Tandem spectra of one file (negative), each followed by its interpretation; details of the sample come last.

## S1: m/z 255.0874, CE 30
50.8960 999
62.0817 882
Ion formula probably C12H15O6-. This scan alone may not settle the call. The spectrum may be mixed. Retention 2.1 min.

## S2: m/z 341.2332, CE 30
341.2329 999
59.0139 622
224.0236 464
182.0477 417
Ion formula probably C19H33O5-. The spectrum may be mixed. Retention 2.1 min.

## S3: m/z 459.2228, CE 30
59.0139 999 C2H3O2-
99.0446 375 C5H7O2-
332.7660 334
130.9287 297
57.0342 282 C3H5O-
Ion formula probably C22H35O10-. This scan alone may not settle the call. The spectrum may be mixed. Retention 2.1 min.

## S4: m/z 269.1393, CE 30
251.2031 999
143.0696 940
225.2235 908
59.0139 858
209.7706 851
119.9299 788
Ion formula probably C14H21O5-. This scan alone may not settle the call. The spectrum may be mixed. Retention 2.1 min.

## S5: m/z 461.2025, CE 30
59.0137 999 C2H3O2-
113.0610 286 C6H9O2-
68.9729 211
388.4768 208
The ion is C21H33O11-. This scan alone may not settle the call. The spectrum may be mixed. Retention 2.1 min.

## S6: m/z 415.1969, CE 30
59.0139 999 C2H3O2-
87.0090 363 C3H3O3-
163.9108 240
143.0710 227 C7H11O3-
94.9757 184
Ion formula probably C20H31O9-. The spectrum may be mixed. Retention 2.1 min.

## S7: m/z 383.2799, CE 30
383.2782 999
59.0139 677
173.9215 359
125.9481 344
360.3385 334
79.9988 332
Ion formula probably C22H39O5-. The spectrum may be mixed. Retention 2.2 min.

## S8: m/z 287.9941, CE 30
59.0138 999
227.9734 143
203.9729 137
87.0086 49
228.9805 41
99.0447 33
Losses from the precursor: C2H4O2 to 227.9734. Candidate ion formulas, none certain: C8H8N3O5P2- (score 0.41, explains 80%). Retention 2.2 min.

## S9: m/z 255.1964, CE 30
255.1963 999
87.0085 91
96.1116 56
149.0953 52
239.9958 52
The ion is C15H27O3-. The spectrum may be mixed. Retention 2.2 min.

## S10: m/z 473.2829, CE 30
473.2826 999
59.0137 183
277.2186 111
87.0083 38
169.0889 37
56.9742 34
Unassigned. Retention 2.2 min.

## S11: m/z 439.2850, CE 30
439.2850 999 C28H39O4- precursor
395.2949 272 C27H39O2- loss of CO2
73.0298 65 C3H5O2-
204.0119 63
C28H39O4-; most likely C28H40O4 as [M-H]-. No structure assigned. Retention 2.2 min.
Candidates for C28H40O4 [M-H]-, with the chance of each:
- 0.18 CC(=CCCC1(C)CCc2cc(O)cc(C)c2O1)CCC=C(C)CC(C)C=C(C)C(=O)O
- 0.07 13'-carboxy-gamma-tocotrienol, CC(=CCCC(C)=CCCC1(C)CCc2cc(O)c(C)c(C)c2O1)CCC=C(C)C(=O)O
- 0.04 CC(=CCCC(C)C1CCC2C3=C(CCC21)C1(C)CCC(=O)C(C)(C)C1CC3=O)C(=O)O
- 0.71 something else

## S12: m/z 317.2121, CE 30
59.0138 999 C2H3O2-
99.0454 161 C5H7O2-
87.0090 102 C3H3O3-
57.0346 74 C3H5O-
197.0980 74
235.9728 68
60.0170 60
113.0607 58 C6H9O2-
113.1002 51
259.1173 47
118.8572 43
Ion formula probably C20H29O3-. The spectrum may be mixed. Retention 2.2 min.

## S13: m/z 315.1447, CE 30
59.0138 999 C2H3O2-
87.0089 340 C3H3O3-
87.0159 150
241.0063 145
59.9391 139
The ion is C15H23O7-. This scan alone may not settle the call. Retention 2.2 min.

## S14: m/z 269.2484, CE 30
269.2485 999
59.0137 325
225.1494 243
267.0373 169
Ion formula probably C17H33O2-. The spectrum may be mixed. Retention 2.2 min.

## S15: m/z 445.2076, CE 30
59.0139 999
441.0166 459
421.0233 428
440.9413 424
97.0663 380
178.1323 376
Ion formula probably C21H33O10-. This ion alone may not settle the call. The spectrum may be mixed. Retention 2.2 min.

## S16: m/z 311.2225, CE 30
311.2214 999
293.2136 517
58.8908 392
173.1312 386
C18H31O4-; most likely C18H32O4 as [M-H]-. No structure assigned. The spectrum may be mixed. Retention 2.2 min.

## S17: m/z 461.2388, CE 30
59.0137 999 C2H3O2-
198.1442 253
87.0085 251 C3H3O3-
330.7489 213
81.0835 199
57.0554 182
68.0310 180
Ion formula probably C22H37O10-. The spectrum may be mixed. Retention 2.2 min.

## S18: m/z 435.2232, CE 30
59.0139 999 C2H3O2-
419.1223 576
57.0350 442 C3H5O-
Ion formula probably C20H35O10-. This scan alone may not settle the call. The spectrum may be mixed. Retention 2.2 min.

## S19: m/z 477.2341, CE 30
59.0139 999 C2H3O2-
57.0345 626 C3H5O-
87.0087 412 C3H3O3-
65.0120 335
Ion formula probably C22H37O11-. The spectrum may be mixed. Retention 2.2 min.

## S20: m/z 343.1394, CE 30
59.0138 999 C2H3O2-
87.0088 268 C3H3O3-
83.0503 253 C5H7O-
164.1691 241
The ion is C16H23O8-. This scan alone may not settle the call. The spectrum may be mixed. Retention 2.2 min.

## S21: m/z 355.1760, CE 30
59.0139 999 C2H3O2-
57.0343 879 C3H5O-
174.9305 824
Ion formula probably C18H27O7-. The spectrum may be mixed. Retention 2.2 min.

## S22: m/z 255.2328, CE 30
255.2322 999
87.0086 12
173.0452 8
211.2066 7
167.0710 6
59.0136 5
Ion formula probably C16H31O2-. Retention 2.2 min.

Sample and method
Species: Caenorhabditis elegans
Mass spectrometer: Thermo Orbitrap ID-X Tribrid
Preparation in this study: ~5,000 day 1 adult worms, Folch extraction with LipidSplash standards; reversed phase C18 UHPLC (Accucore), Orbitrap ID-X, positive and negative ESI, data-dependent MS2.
This injection: method: negative mode lipidomics, C18; time: day 1 adult; medium: NGM plates with OP50, 51 mM NaCl; material: whole worms (day 1 adults); genotype: wild type
Project: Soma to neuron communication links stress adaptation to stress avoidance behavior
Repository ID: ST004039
